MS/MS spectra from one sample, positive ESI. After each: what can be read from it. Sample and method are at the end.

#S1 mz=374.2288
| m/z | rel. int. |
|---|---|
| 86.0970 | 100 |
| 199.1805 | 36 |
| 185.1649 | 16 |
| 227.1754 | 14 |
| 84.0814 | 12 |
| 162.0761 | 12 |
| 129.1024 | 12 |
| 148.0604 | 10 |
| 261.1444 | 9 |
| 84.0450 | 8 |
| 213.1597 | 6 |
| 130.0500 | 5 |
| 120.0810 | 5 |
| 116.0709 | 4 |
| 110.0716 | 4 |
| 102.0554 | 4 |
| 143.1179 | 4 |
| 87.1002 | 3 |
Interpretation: [M+H]+ of C17H31N3O6; a weak lead is Ile-Ile-Glu, CCC(C)C(N)C(=O)NC(C(=O)NC(CCC(=O)O)C(=O)O)C(C)CC or something close to it. Confidence 0.51. It comes off at 177 s.
Peaks:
84.0450 C4H6NO+
84.0814 C5H10N+
86.0970 C5H12N+
102.0554 C4H8NO2+
110.0716 C5H8N3+
116.0709 C5H10NO2+
130.0500 C5H8NO3+
148.0604 C5H10NO4+
162.0761 C6H12NO4+
185.1649 C10H21N2O+ (C7H11NO5 lost)
199.1805 C11H23N2O+ (C6H9NO5 lost)
213.1597 C11H21N2O2+ (C6H11NO4 lost)
227.1754 C12H23N2O2+ (C5H9NO4 lost)
261.1444 C11H21N2O5+ (C6H11NO lost)
Possible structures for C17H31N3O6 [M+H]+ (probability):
Ile-Ile-Glu, CCC(C)C(N)C(=O)NC(C(=O)NC(CCC(=O)O)C(=O)O)C(C)CC, p=0.16
Leu-Leu-Glu, CC(C)CC(N)C(=O)NC(CC(C)C)C(=O)NC(CCC(=O)O)C(=O)O, p=0.10
Ile-Leu-Glu, CCC(C)C(N)C(=O)NC(CC(C)C)C(=O)NC(CCC(=O)O)C(=O)O, p=0.07
Leu-Ile-Glu, CCC(C)C(NC(=O)C(N)CC(C)C)C(=O)NC(CCC(=O)O)C(=O)O, p=0.05
none of these, p=0.62

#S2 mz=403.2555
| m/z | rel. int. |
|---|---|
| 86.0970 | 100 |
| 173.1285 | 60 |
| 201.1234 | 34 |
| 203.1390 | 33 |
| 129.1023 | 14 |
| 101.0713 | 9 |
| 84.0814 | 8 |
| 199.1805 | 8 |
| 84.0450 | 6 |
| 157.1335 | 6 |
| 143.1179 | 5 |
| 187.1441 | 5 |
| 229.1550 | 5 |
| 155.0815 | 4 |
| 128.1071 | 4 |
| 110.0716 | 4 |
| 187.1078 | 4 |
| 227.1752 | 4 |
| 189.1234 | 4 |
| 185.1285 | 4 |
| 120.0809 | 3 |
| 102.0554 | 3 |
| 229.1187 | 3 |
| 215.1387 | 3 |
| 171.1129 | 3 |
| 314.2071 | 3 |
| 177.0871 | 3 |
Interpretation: Best ion formula, uncertain: C18H35N4O6+. Confidence 0.60. It comes off at 165 s.
Peaks:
84.0450 C4H6NO+
84.0814 C5H10N+
86.0970 C5H12N+
101.0713 C4H9N2O+
128.1071 C7H14NO+
143.1179 C7H15N2O+
155.0815 C7H11N2O2+
157.1335 C8H17N2O+
173.1285 C8H17N2O2+
187.1441 C9H19N2O2+
199.1805 C11H23N2O+
201.1234 C9H17N2O3+
203.1390 C9H19N2O3+
229.1550 C11H21N2O3+ (C7H14N2O3 lost)

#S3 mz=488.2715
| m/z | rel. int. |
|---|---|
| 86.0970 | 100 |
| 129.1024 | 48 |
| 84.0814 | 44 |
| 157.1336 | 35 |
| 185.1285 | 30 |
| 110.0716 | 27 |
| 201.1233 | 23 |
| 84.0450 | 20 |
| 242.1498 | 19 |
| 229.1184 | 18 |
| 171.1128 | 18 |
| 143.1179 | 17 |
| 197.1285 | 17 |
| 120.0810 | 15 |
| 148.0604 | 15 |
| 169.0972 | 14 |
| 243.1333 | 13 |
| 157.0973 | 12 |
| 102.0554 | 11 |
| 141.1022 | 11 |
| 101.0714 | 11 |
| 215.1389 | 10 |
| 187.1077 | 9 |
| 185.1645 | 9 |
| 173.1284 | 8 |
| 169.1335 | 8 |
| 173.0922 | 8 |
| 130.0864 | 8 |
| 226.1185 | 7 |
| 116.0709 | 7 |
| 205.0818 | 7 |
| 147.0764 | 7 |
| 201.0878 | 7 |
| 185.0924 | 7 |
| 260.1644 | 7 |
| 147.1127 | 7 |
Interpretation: Likely formula C21H37N5O8 ([M+H]+, ion C21H38N5O8+). Confidence 0.79. It comes off at 179 s.
Peaks:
84.0450 C4H6NO+
84.0814 C5H10N+
86.0970 C5H12N+
101.0714 C4H9N2O+
102.0554 C4H8NO2+
110.0716 C5H8N3+
116.0709 C5H10NO2+
130.0864 C6H12NO2+
141.1022 C7H13N2O+
143.1179 C7H15N2O+
147.0764 C5H11N2O3+
147.1127 C6H15N2O2+
148.0604 C5H10NO4+
157.0973 C7H13N2O2+
157.1336 C8H17N2O+
169.0972 C8H13N2O2+
169.1335 C9H17N2O+
171.1128 C8H15N2O2+
173.0922 C7H13N2O3+
173.1284 C8H17N2O2+
185.0924 C8H13N2O3+
185.1285 C9H17N2O2+
185.1645 C10H21N2O+
187.1077 C8H15N2O3+
197.1285 C10H17N2O2+
201.0878 C8H13N2O4+
201.1233 C9H17N2O3+
205.0818 C7H13N2O5+
215.1389 C10H19N2O3+
226.1185 C10H16N3O3+
229.1184 C10H17N2O4+
242.1498 C11H20N3O3+
243.1333 C11H19N2O4+
260.1644 C16H22NO2+

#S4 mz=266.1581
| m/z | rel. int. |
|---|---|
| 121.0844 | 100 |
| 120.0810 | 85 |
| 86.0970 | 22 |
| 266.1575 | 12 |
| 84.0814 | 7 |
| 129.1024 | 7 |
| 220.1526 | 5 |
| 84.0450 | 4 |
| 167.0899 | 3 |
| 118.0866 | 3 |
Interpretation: Composition C14H21N2O3+; not identified further. What was isolated is the M+1 isotope of that ion. Confidence 0.94. It comes off at 167 s.

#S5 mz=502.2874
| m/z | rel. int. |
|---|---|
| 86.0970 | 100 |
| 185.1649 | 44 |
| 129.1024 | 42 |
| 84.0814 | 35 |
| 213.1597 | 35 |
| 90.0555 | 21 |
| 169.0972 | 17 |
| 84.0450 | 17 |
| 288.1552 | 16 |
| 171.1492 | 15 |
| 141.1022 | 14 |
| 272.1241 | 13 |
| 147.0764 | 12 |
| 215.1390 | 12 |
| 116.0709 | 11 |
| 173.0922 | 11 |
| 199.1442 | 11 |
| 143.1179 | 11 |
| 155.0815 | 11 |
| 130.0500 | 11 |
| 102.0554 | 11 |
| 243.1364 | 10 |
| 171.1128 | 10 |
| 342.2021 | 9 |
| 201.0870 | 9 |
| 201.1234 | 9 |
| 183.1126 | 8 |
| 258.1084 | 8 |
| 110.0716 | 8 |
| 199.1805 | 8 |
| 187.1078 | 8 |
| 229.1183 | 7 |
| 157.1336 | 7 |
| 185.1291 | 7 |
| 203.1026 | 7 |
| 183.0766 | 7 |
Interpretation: Likely formula C22H39N5O8 ([M+H]+, ion C22H40N5O8+). Confidence 0.80. It comes off at 165 s.
Peaks:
84.0450 C4H6NO+
84.0814 C5H10N+
86.0970 C5H12N+
90.0555 C3H8NO2+
102.0554 C4H8NO2+
110.0716 C5H8N3+
116.0709 C5H10NO2+
130.0500 C5H8NO3+
141.1022 C7H13N2O+
143.1179 C7H15N2O+
147.0764 C5H11N2O3+
155.0815 C7H11N2O2+
157.1336 C8H17N2O+
169.0972 C8H13N2O2+
171.1128 C8H15N2O2+
171.1492 C9H19N2O+
173.0922 C7H13N2O3+
183.0766 C8H11N2O3+
183.1126 C9H15N2O2+
185.1291 C9H17N2O2+
185.1649 C10H21N2O+
187.1078 C8H15N2O3+
199.1442 C10H19N2O2+
199.1805 C11H23N2O+
201.0870 C8H13N2O4+
201.1234 C9H17N2O3+
203.1026 C8H15N2O4+
213.1597 C11H21N2O2+
215.1390 C10H19N2O3+
229.1183 C10H17N2O4+
243.1364 C14H17N3O+•
258.1084 C10H16N3O5+
272.1241 C11H18N3O5+
288.1552 C12H22N3O5+
342.2021 C16H28N3O5+ (C6H12N2O3 lost)

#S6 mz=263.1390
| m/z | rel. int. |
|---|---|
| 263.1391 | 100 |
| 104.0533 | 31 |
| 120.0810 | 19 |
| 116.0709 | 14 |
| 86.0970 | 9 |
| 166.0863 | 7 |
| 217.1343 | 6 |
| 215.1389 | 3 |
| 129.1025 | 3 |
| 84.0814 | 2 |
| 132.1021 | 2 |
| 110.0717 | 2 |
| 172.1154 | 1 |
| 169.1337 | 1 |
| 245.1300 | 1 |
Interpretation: Composition C14H19N2O3+; not identified further. Another ion of the same compound would help confirm this. Confidence 0.94. It comes off at 163 s.
Peaks:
84.0814 C5H10N+ (C9H9NO3 lost)
86.0970 C5H12N+ (C9H7NO3 lost)
116.0709 C5H10NO2+ (C9H9NO lost)
132.1021 C6H14NO2+ (C8H5NO lost)
166.0863 C9H12NO2+ (C5H7NO lost)
217.1343 C13H17N2O+ (CH2O2 lost)
263.1391 C14H19N2O3+ (precursor)

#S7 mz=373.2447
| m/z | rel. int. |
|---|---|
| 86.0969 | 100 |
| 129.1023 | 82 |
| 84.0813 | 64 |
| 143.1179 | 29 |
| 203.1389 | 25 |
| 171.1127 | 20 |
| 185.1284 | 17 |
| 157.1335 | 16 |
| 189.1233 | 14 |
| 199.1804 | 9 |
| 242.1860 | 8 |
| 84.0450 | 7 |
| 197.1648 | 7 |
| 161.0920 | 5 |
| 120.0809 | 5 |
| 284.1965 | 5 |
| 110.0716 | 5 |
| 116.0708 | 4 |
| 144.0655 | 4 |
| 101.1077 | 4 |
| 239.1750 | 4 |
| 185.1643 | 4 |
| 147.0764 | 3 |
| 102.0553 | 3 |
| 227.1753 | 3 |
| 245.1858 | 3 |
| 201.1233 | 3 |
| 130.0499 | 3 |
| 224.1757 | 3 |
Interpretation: Likely formula C17H32N4O5 ([M+H]+, ion C17H33N4O5+). Confidence 0.89. It comes off at 173 s.
Peaks:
84.0450 C4H6NO+
84.0813 C5H10N+
86.0969 C5H12N+
110.0716 C5H8N3+
116.0708 C5H10NO2+
143.1179 C7H15N2O+
144.0655 C6H10NO3+
157.1335 C8H17N2O+
161.0920 C6H13N2O3+
171.1127 C8H15N2O2+
185.1284 C9H17N2O2+ (C8H16N2O3 lost)
189.1233 C8H17N2O3+ (C9H16N2O2 lost)
197.1648 C11H21N2O+ (C6H12N2O4 lost)
199.1804 C11H23N2O+ (C6H10N2O4 lost)
203.1389 C9H19N2O3+ (C8H14N2O2 lost)
242.1860 C12H24N3O2+ (C5H9NO3 lost)
284.1965 C14H26N3O3+ (C3H7NO2 lost)

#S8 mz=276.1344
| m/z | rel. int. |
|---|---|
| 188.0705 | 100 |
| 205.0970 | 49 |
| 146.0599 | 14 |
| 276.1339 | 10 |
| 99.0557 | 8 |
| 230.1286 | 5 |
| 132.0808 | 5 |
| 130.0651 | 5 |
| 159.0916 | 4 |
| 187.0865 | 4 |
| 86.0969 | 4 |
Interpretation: Likely Alanyl-tryptophan, CC(N)C(=O)NC(Cc1c[nH]c2ccccc12)C(=O)O or a close isomer (C14H17N3O3, [M+H]+). Likely class: Carboxylic acids and derivatives. Confidence 0.74. It comes off at 182 s.
Peaks:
99.0557 C4H7N2O+ (C10H11NO2 lost)
130.0651 C9H8N+ (C5H10N2O3 lost)
132.0808 C9H10N+ (C5H8N2O3 lost)
146.0599 C9H8NO+ (C5H10N2O2 lost)
159.0916 C10H11N2+ (C4H7NO3 lost)
188.0705 C11H10NO2+ (C3H8N2O lost)
205.0970 C11H13N2O2+ (C3H5NO lost)
230.1286 C13H16N3O+ (CH2O2 lost)
276.1339 C14H18N3O3+ (precursor)
Possible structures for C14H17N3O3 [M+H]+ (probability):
Alanyl-tryptophan, CC(N)C(=O)NC(Cc1c[nH]c2ccccc12)C(=O)O, p=0.74
none of these, p=0.26

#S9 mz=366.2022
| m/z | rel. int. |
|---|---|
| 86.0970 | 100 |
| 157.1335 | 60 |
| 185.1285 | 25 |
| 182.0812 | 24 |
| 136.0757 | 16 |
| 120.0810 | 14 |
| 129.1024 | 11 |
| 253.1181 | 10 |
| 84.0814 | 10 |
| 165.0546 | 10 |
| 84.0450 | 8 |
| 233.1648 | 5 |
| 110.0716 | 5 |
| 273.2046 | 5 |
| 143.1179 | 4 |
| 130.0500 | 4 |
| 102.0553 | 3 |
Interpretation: [M+H]+ of C18H27N3O5; a weak lead is Ala-Ile-Tyr, CCC(C)C(NC(=O)C(C)N)C(=O)NC(Cc1ccc(O)cc1)C(=O)O or something close to it. Likely class: Polypeptides. Confidence 0.52. It comes off at 186 s.
Peaks:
84.0450 C4H6NO+
84.0814 C5H10N+
86.0970 C5H12N+
110.0716 C5H8N3+
130.0500 C5H8NO3+
136.0757 C8H10NO+
143.1179 C7H15N2O+
157.1335 C8H17N2O+
165.0546 C9H9O3+
182.0812 C9H12NO3+ (C9H16N2O2 lost)
185.1285 C9H17N2O2+ (C9H11NO3 lost)
233.1648 C14H21N2O+ (C4H7NO4 lost)
253.1181 C12H17N2O4+ (C6H11NO lost)
Possible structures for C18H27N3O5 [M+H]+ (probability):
Ile-Ala-Tyr, CCC(C)C(N)C(=O)NC(C)C(=O)NC(Cc1ccc(O)cc1)C(=O)O, p=0.17
Ala-Ile-Tyr, CCC(C)C(NC(=O)C(C)N)C(=O)NC(Cc1ccc(O)cc1)C(=O)O, p=0.10
Leu-Ala-Tyr, CC(C)CC(N)C(=O)NC(C)C(=O)NC(Cc1ccc(O)cc1)C(=O)O, p=0.06
none of these, p=0.67

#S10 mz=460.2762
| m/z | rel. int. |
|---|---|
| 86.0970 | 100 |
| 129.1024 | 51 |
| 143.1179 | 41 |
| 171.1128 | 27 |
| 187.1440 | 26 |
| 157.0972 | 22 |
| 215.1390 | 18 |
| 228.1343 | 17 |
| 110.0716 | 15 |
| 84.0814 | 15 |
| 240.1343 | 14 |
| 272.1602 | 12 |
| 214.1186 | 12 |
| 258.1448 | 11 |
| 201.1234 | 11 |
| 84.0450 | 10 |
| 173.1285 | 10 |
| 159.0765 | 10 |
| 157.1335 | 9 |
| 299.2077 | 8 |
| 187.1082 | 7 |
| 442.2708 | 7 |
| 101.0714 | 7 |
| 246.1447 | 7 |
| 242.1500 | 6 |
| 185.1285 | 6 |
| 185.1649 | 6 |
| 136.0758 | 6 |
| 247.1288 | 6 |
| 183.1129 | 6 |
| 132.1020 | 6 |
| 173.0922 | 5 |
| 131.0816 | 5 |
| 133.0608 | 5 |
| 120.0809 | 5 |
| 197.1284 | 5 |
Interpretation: Likely formula C20H37N5O7 ([M+H]+, ion C20H38N5O7+). Confidence 0.85. It comes off at 179 s.
Peaks:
84.0450 C4H6NO+
84.0814 C5H10N+
86.0970 C5H12N+
101.0714 C4H9N2O+
110.0716 C5H8N3+
131.0816 C5H11N2O2+
132.1020 C6H14NO2+
133.0608 C4H9N2O3+
136.0758 C8H10NO+
143.1179 C7H15N2O+
157.0972 C7H13N2O2+
157.1335 C8H17N2O+
159.0765 C6H11N2O3+
171.1128 C8H15N2O2+
173.0922 C7H13N2O3+
173.1285 C8H17N2O2+
183.1129 C9H15N2O2+
185.1285 C9H17N2O2+
185.1649 C10H21N2O+
187.1082 C8H15N2O3+
187.1440 C9H19N2O2+
197.1284 C10H17N2O2+
201.1234 C9H17N2O3+
214.1186 C9H16N3O3+
215.1390 C10H19N2O3+
228.1343 C10H18N3O3+
240.1343 C11H18N3O3+
242.1500 C11H20N3O3+
246.1447 C10H20N3O4+
247.1288 C10H19N2O5+
258.1448 C11H20N3O4+
272.1602 C12H22N3O4+ (C8H16N2O3 lost)
299.2077 C14H27N4O3+ (C6H11NO4 lost)

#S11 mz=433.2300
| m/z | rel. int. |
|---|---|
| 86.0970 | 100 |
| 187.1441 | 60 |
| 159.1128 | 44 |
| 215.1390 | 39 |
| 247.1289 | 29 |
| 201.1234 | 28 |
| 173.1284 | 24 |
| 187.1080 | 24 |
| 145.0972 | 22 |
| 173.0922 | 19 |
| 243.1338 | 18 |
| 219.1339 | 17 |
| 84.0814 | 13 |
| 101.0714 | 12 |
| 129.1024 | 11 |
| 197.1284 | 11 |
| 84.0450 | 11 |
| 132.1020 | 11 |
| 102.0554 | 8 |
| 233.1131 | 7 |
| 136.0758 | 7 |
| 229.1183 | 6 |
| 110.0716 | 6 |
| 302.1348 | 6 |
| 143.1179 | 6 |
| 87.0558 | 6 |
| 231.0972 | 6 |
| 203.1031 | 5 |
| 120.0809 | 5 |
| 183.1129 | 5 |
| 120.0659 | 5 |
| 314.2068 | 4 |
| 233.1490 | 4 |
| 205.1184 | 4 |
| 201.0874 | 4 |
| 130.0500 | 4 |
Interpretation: Likely formula C18H32N4O8 ([M+H]+, ion C18H33N4O8+). Confidence 0.79. It comes off at 165 s.
Peaks:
84.0450 C4H6NO+
84.0814 C5H10N+
86.0970 C5H12N+
87.0558 C3H7N2O+
101.0714 C4H9N2O+
102.0554 C4H8NO2+
110.0716 C5H8N3+
132.1020 C6H14NO2+
136.0758 C8H10NO+
143.1179 C7H15N2O+
145.0972 C6H13N2O2+
159.1128 C7H15N2O2+
173.0922 C7H13N2O3+
173.1284 C8H17N2O2+
183.1129 C9H15N2O2+
187.1080 C8H15N2O3+
187.1441 C9H19N2O2+
197.1284 C10H17N2O2+
201.0874 C8H13N2O4+
201.1234 C9H17N2O3+
203.1031 C8H15N2O4+
205.1184 C8H17N2O4+
215.1390 C10H19N2O3+
219.1339 C9H19N2O4+
229.1183 C10H17N2O4+
231.0972 C9H15N2O5+
233.1131 C9H17N2O5+
233.1490 C10H21N2O4+
243.1338 C11H19N2O4+ (C7H14N2O4 lost)
247.1289 C10H19N2O5+ (C8H14N2O3 lost)
302.1348 C12H20N3O6+ (C6H13NO2 lost)
314.2068 C15H28N3O4+ (C3H5NO4 lost)

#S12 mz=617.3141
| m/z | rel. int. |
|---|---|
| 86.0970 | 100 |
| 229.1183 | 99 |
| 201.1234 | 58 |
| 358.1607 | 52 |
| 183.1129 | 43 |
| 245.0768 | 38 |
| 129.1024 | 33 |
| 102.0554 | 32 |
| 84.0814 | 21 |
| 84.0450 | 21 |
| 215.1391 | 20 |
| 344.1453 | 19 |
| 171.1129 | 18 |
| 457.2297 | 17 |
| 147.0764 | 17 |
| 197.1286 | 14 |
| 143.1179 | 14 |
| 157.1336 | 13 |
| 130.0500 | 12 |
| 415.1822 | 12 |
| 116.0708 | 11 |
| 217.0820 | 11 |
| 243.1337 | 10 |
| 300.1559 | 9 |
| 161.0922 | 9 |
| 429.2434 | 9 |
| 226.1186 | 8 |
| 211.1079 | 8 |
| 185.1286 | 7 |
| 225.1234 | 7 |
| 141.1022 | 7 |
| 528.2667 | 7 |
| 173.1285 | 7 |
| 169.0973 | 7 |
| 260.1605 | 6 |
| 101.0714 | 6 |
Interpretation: Best ion formula, uncertain: C26H45N6O11+. The call may need more than this one scan. Confidence 0.75. It comes off at 180 s.
Peaks:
84.0450 C4H6NO+
84.0814 C5H10N+
86.0970 C5H12N+
101.0714 C4H9N2O+
102.0554 C4H8NO2+
116.0708 C5H10NO2+
130.0500 C5H8NO3+
141.1022 C7H13N2O+
143.1179 C7H15N2O+
147.0764 C5H11N2O3+
157.1336 C8H17N2O+
161.0922 C6H13N2O3+
169.0973 C8H13N2O2+
171.1129 C8H15N2O2+
173.1285 C8H17N2O2+
183.1129 C9H15N2O2+
185.1286 C9H17N2O2+
197.1286 C10H17N2O2+
201.1234 C9H17N2O3+
211.1079 C10H15N2O3+
215.1391 C10H19N2O3+
217.0820 C8H13N2O5+
225.1234 C11H17N2O3+
226.1186 C10H16N3O3+
229.1183 C10H17N2O4+
243.1337 C11H19N2O4+
245.0768 C9H13N2O6+
260.1605 C11H22N3O4+
300.1559 C13H22N3O5+
344.1453 C14H22N3O7+
358.1607 C15H24N3O7+
415.1822 C17H27N4O8+
457.2297 C20H33N4O8+ (C6H12N2O3 lost)
528.2667 C23H38N5O9+ (C3H7NO2 lost)

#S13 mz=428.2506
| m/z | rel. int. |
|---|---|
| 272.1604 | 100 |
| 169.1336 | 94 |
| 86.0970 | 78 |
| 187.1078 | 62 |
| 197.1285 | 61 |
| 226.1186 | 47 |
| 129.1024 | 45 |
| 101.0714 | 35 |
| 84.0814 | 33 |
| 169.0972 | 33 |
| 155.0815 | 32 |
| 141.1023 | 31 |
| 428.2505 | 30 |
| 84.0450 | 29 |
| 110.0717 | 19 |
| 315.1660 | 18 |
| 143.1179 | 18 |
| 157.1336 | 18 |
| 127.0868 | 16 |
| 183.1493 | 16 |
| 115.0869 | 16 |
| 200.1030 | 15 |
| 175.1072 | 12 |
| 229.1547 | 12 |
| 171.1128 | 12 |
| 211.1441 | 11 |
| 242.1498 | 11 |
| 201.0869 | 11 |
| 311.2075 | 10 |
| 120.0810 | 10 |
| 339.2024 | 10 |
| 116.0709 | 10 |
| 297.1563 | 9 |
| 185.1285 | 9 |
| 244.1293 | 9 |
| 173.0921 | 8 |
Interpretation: By mass alone: 173.0921 C7H13N2O3+, 171.1128 C8H15N2O2+, 169.1336 C9H17N2O+, 169.0972 C8H13N2O2+, 157.1336 C8H17N2O+, 155.0815 C7H11N2O2+, 143.1179 C7H15N2O+, 141.1023 C7H13N2O+, 127.0868 C6H11N2O+, 116.0709 C5H10NO2+, 115.0869 C5H11N2O+, 110.0717 C5H8N3+, 101.0714 C4H9N2O+, 86.0970 C5H12N+, 84.0814 C5H10N+, 84.0450 C4H6NO+. Possible markers: 110.0717 (histidine immonium), 86.0970 (leucine or isoleucine immonium), 84.0814 (lysine or pipecolate immonium). It comes off at 161 s.

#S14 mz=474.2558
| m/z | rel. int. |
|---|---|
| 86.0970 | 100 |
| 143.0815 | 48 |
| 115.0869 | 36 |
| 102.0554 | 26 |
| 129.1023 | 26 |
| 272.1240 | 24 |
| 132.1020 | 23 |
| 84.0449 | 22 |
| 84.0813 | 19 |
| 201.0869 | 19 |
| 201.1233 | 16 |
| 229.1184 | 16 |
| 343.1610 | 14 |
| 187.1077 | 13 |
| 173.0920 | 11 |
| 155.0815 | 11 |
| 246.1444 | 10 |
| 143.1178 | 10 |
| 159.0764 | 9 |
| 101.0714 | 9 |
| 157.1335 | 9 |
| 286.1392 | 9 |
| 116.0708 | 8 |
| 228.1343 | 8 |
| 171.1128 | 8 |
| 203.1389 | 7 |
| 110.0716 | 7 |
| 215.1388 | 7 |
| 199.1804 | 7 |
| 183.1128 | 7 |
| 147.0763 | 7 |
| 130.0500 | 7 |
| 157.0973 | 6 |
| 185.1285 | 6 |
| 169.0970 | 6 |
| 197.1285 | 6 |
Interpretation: Best ion formula, uncertain: C20H36N5O8+. Confidence 0.51. It comes off at 167 s.
Peaks:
84.0449 C4H6NO+
84.0813 C5H10N+
86.0970 C5H12N+
101.0714 C4H9N2O+
102.0554 C4H8NO2+
110.0716 C5H8N3+
115.0869 C5H11N2O+
116.0708 C5H10NO2+
130.0500 C5H8NO3+
132.1020 C6H14NO2+
143.0815 C6H11N2O2+
143.1178 C7H15N2O+
147.0763 C5H11N2O3+
155.0815 C7H11N2O2+
157.0973 C7H13N2O2+
157.1335 C8H17N2O+
159.0764 C6H11N2O3+
169.0970 C8H13N2O2+
171.1128 C8H15N2O2+
173.0920 C7H13N2O3+
183.1128 C9H15N2O2+
185.1285 C9H17N2O2+
187.1077 C8H15N2O3+
197.1285 C10H17N2O2+
199.1804 C11H23N2O+
201.0869 C8H13N2O4+
201.1233 C9H17N2O3+
203.1389 C9H19N2O3+
215.1388 C10H19N2O3+
228.1343 C10H18N3O3+
229.1184 C10H17N2O4+
246.1444 C10H20N3O4+
272.1240 C11H18N3O5+
286.1392 C12H20N3O5+ (C8H16N2O3 lost)
343.1610 C14H23N4O6+ (C6H13NO2 lost)

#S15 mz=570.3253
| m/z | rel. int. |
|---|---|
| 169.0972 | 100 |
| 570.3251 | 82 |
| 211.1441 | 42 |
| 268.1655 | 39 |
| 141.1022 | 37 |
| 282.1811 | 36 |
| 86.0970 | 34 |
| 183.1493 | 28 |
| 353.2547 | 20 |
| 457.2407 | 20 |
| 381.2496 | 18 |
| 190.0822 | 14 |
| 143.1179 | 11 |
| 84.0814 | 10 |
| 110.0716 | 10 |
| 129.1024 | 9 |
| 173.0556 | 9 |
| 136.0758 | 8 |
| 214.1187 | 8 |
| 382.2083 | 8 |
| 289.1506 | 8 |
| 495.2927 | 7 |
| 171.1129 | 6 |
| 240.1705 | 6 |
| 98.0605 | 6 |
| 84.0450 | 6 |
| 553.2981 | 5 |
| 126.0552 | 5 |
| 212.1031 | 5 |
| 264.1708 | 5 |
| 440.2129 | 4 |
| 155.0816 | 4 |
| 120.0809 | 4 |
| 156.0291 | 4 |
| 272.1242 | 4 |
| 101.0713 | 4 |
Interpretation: By mass alone: 173.0556 C6H9N2O4+, 171.1129 C8H15N2O2+, 169.0972 C8H13N2O2+, 143.1179 C7H15N2O+, 141.1022 C7H13N2O+, 136.0758 C8H10NO+, 110.0716 C5H8N3+, 98.0605 C5H8NO+, 86.0970 C5H12N+, 84.0814 C5H10N+, 84.0450 C4H6NO+. Possible markers: 86.0970 (leucine or isoleucine immonium). It comes off at 179 s.

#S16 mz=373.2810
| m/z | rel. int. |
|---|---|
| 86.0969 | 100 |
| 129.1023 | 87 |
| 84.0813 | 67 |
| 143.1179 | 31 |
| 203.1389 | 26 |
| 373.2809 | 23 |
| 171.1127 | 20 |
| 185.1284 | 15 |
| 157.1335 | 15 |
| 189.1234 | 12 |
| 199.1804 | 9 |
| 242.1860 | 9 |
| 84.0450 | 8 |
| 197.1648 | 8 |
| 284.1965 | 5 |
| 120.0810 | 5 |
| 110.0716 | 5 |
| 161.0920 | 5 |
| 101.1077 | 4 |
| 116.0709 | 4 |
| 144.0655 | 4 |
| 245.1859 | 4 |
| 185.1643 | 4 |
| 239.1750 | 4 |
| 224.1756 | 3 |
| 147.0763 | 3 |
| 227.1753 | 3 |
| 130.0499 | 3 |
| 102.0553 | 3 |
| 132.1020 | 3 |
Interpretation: [M+H]+ of C18H36N4O4; a weak lead is Leu-Lys-Leu, CC(C)CC(N)C(=O)NC(CCCCN)C(=O)NC(CC(C)C)C(=O)O or something close to it. Confidence 0.52. It comes off at 173 s.
Peaks:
84.0450 C4H6NO+
84.0813 C5H10N+
86.0969 C5H12N+
101.1077 C5H13N2+
110.0716 C5H8N3+
143.1179 C7H15N2O+
157.1335 C8H17N2O+
161.0920 C6H13N2O3+
171.1127 C8H15N2O2+
185.1284 C9H17N2O2+ (C9H20N2O2 lost)
189.1234 C8H17N2O3+ (C10H20N2O lost)
197.1648 C11H21N2O+ (C7H16N2O3 lost)
199.1804 C11H23N2O+ (C7H14N2O3 lost)
203.1389 C9H19N2O3+ (C9H18N2O lost)
242.1860 C12H24N3O2+ (C6H13NO2 lost)
284.1965 C14H26N3O3+ (C4H11NO lost)
373.2809 C18H37N4O4+ (precursor)

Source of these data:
Study organism: Lingulodinium
Instrument: Q Exactive
Preparation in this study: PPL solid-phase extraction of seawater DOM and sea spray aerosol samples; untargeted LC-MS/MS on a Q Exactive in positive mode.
This injection: setting: coastal pier, red tide bloom; material: seawater dissolved organic matter (PPL extracted); method: positive mode
Title: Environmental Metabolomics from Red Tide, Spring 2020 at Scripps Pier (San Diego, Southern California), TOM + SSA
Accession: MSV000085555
